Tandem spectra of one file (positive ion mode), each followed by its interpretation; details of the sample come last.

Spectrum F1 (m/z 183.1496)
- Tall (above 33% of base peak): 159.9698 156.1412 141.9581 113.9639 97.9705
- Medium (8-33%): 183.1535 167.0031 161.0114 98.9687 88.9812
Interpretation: Ion formula C10H19N2O+; adduct and structure open. A better scan would help confirm this. Much of the strong signal is not assigned to this ion. Retention time: 2.2 min.

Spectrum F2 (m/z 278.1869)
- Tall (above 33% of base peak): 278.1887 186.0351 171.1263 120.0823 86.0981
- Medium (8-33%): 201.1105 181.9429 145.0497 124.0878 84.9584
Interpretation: No confident match or formula. Retention time: 3.0 min.

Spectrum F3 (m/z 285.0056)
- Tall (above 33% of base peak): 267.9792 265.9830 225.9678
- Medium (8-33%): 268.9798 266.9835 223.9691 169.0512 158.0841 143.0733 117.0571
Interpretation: Precursor loses NH3 to 267.9792. Retention time: 3.0 min.

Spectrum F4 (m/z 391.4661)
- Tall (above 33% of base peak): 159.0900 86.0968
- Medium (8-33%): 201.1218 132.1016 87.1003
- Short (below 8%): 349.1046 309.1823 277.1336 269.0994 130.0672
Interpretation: Fragments with one fitting formula: 86.0968 C5H12N+. Retention time: 3.4 min.

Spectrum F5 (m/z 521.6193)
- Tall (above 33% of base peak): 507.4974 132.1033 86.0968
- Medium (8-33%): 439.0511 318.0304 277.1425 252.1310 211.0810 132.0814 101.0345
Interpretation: Fragments with one fitting formula: 132.0814 C9H10N+, 101.0345 C3H5N2O2+, 86.0968 C5H12N+. Possible markers: 86.0968 (leucine or isoleucine immonium). Retention time: 3.5 min.

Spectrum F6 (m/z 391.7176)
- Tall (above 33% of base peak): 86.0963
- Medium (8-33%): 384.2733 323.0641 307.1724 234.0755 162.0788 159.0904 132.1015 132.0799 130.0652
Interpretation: Fragments with one fitting formula: 130.0652 C9H8N+, 86.0963 C5H12N+. Possible markers: 130.0652 (indole methylene), 86.0963 (leucine or isoleucine immonium). Retention time: 3.5 min.

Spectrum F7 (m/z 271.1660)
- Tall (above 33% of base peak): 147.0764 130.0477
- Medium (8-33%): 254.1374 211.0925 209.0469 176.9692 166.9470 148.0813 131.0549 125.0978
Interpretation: Tentative composition C13H23N2O4+. Much of the strong signal is not assigned to this ion. Retention time: 3.6 min.

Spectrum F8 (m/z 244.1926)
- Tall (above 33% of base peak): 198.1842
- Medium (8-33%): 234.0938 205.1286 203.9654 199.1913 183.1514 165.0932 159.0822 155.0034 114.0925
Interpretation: Not annotated. Retention time: 3.7 min.

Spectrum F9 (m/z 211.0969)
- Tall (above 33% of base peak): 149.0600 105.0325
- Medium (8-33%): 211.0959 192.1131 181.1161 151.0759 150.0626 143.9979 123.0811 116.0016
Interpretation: Ion C11H15O4+, likely [M+H]+ of C11H14O4; structure open. Retention time: 3.9 min.

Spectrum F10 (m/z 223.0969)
- Tall (above 33% of base peak): 181.0860 [C10H13O3+ (C2H2O lost)]
- Medium (8-33%): 201.1598 183.1515 182.0902 165.1372 138.1268
- Short (below 8%): 202.1117 194.0404 177.0047 149.0251
Interpretation: Tentative composition C12H15O4+. Estimated probability 0.84. Retention time: 5.3 min.

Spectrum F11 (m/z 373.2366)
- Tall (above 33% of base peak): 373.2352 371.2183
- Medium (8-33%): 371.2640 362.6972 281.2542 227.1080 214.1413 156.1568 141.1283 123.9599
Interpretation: Tentative composition C21H34NaO4+. A better scan would help confirm this. Much of the strong signal is not assigned to this ion. Retention time: 7.3 min.

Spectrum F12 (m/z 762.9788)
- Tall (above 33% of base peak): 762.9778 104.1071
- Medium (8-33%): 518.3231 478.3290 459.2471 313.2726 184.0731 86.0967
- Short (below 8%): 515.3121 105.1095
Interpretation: Fragments with one fitting formula: 104.1071 C5H14NO+, 86.0967 C5H12N+. Possible markers: 104.1071 (choline). Retention time: 7.9 min.

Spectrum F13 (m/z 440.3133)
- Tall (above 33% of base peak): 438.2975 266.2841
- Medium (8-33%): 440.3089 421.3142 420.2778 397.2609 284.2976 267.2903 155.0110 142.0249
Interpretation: Tentative composition C26H43NNaO3+. Retention time: 8.0 min.

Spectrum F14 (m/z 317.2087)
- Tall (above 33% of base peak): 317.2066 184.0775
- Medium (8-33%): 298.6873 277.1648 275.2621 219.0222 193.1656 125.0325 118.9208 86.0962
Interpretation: Fragments with one fitting formula: 86.0962 C5H12N+. Possible markers: 86.0962 (leucine or isoleucine immonium). Retention time: 8.2 min.

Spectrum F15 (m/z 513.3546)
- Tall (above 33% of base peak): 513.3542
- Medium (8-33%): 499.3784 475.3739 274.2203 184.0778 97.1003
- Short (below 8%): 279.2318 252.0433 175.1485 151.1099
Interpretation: Tentative composition C30H50NaO5+. A better scan would help confirm this. Retention time: 10.3 min.

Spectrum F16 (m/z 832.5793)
- Tall (above 33% of base peak): 184.0736
- Medium (8-33%): 832.5804 [C46H84NNaO8P+ precursor] 830.5555
- Short (below 8%): 829.5588 828.5388 478.3288 185.0766 146.9829 [C2H5NaO4P+] 125.0003 86.0965 [C5H12N+]
Interpretation: Tentative composition C46H84NNaO8P+. This ion alone may not settle the call. Estimated probability 0.81. Retention time: 10.4 min.

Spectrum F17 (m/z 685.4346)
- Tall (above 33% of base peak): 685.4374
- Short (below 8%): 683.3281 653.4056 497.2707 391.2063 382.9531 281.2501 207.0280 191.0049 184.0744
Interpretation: No confident match or formula. Retention time: 12.0 min.

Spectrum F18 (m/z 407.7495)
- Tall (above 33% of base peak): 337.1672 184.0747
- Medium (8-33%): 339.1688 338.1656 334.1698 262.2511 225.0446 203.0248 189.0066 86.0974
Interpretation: Unknown. Retention time: 12.1 min.

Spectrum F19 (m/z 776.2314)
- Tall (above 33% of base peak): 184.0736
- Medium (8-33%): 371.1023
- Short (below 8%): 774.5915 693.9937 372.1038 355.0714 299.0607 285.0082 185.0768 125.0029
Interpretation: Likely siloxane background ion. A better scan would help confirm this. Estimated probability 0.93. Retention time: 12.9 min.

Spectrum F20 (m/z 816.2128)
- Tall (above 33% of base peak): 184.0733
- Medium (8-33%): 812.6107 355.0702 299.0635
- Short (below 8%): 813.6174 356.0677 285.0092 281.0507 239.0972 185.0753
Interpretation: Likely siloxane background ion. A better scan would help confirm this. Estimated probability 0.93. Retention time: 13.5 min.

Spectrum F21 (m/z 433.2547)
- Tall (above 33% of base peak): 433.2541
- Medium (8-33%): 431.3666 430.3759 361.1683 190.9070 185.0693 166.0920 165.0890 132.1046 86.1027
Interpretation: No annotation. Retention time: 14.0 min.

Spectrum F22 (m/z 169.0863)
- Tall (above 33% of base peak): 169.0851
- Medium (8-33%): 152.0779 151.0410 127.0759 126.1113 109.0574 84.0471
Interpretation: Tentative composition C9H13O3+. A better scan would help confirm this. Retention time: 14.1 min.

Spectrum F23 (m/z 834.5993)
- Tall (above 33% of base peak): 184.0730 [C5H15NO4P+]
- Medium (8-33%): 834.5995 [C48H85NO8P+ precursor]
- Short (below 8%): 831.5092 830.5144 649.5057 186.0765 185.0772 146.9819 125.0028 86.0955 [C5H12N+]
Interpretation: Tentatively the lipid PC 40:6 (C48H84NO8P, [M+H]+). A better scan would help confirm this. Estimated probability 0.69. Retention time: 14.4 min.

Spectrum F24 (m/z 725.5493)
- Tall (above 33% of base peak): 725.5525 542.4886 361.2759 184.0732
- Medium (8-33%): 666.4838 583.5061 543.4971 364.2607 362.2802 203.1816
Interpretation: Unassigned. Retention time: 14.5 min.

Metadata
Source: Homo sapiens
Mass spectrometer: maXis 4G
Preparation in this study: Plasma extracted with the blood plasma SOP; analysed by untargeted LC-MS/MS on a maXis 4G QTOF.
Clinical group: healthy
Material: blood plasma
Title: Nobel twin study blood plasma
MassIVE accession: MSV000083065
